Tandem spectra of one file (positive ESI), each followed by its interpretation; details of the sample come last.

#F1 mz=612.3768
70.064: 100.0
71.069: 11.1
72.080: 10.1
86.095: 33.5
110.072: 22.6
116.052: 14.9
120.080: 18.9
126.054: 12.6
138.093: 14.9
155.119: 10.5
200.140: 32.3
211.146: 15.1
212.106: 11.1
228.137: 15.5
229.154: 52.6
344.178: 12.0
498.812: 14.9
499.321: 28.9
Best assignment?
By mass alone: 155.119 C8H15N2O+, 120.080 C8H10N+, 72.080 C4H10N+. Possible markers: 120.080 (phenylalanine immonium). Eluted at 644 s.

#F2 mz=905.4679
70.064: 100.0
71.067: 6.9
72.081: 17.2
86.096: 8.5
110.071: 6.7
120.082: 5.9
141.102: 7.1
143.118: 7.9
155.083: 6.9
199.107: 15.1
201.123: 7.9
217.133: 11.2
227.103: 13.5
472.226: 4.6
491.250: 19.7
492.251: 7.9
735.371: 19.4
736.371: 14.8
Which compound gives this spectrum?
By mass alone: 120.082 C8H10N+, 110.071 C5H8N3+, 86.096 C5H12N+, 72.081 C4H10N+, 70.064 C4H8N+. Possible markers: 70.064 (proline immonium). Eluted at 616 s.

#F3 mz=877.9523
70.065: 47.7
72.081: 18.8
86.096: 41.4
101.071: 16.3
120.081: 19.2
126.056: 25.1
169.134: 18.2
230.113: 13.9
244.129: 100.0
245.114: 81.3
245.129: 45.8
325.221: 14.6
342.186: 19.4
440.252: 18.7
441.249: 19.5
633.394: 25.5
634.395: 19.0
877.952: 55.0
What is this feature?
By mass alone: 169.134 C9H17N2O+, 126.056 C6H8NO2+, 120.081 C8H10N+, 101.071 C4H9N2O+, 86.096 C5H12N+, 72.081 C4H10N+, 70.065 C4H8N+. Possible markers: 120.081 (phenylalanine immonium), 86.096 (leucine or isoleucine immonium), 70.065 (proline immonium). Eluted at 621 s.

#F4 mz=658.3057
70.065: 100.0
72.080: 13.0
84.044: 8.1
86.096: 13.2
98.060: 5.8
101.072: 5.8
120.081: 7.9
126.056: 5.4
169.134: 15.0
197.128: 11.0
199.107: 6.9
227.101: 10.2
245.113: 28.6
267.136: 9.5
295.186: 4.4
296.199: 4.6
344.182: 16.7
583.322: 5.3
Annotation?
By mass alone: 169.134 C9H17N2O+, 120.081 C8H10N+, 101.072 C4H9N2O+, 84.044 C4H6NO+, 70.065 C4H8N+. Possible markers: 70.065 (proline immonium). Eluted at 643 s.

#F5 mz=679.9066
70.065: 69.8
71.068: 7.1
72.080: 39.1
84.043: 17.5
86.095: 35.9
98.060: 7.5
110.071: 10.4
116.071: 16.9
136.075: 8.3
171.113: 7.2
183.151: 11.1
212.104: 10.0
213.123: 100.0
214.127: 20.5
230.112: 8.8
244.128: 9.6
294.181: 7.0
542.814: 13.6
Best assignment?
By mass alone: 116.071 C5H10NO2+, 110.071 C5H8N3+, 70.065 C4H8N+. Possible markers: 70.065 (proline immonium). Eluted at 592 s.

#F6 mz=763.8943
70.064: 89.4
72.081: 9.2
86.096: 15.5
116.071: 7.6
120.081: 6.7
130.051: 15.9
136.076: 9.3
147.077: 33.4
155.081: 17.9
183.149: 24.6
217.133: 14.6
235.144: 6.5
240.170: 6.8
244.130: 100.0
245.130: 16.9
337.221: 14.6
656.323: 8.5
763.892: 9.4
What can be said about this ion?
By mass alone: 147.077 C5H11N2O3+, 120.081 C8H10N+, 116.071 C5H10NO2+, 86.096 C5H12N+, 72.081 C4H10N+. Possible markers: 86.096 (leucine or isoleucine immonium). Eluted at 594 s.

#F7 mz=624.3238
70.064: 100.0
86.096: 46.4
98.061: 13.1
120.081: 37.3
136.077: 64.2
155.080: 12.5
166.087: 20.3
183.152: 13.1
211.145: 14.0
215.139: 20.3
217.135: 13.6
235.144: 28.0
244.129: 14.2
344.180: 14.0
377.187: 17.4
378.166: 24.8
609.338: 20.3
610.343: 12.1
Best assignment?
By mass alone: 136.077 C8H10NO+, 120.081 C8H10N+, 98.061 C5H8NO+, 86.096 C5H12N+, 70.064 C4H8N+. Possible markers: 136.077 (tyrosine immonium), 120.081 (phenylalanine immonium), 86.096 (leucine or isoleucine immonium). Eluted at 645 s.

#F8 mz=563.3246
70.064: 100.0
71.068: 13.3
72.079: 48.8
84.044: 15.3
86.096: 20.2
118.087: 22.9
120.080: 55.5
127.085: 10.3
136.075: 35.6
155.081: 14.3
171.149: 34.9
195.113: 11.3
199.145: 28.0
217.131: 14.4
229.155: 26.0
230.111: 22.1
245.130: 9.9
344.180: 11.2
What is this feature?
By mass alone: 120.080 C8H10N+, 118.087 C5H12NO2+, 86.096 C5H12N+, 84.044 C4H6NO+, 70.064 C4H8N+. Possible markers: 120.080 (phenylalanine immonium), 86.096 (leucine or isoleucine immonium), 84.044 (glutamate or glutamine fragment). Eluted at 631 s.

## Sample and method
Source: Pseudomonas aeruginosa
Mass spectrometer: timsTOF Pro
Study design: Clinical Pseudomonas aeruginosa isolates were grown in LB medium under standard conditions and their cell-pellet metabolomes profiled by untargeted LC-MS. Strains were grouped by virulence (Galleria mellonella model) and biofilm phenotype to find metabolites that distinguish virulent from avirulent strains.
Sample metadata: extract: methanol; medium: LB medium; strain: isolate MHH17767; method: reversed-phase C18 LC-MS, ESI positive, timsTOF Pro; material: bacterial cell pellet; time: grown to OD600 about 2
Study: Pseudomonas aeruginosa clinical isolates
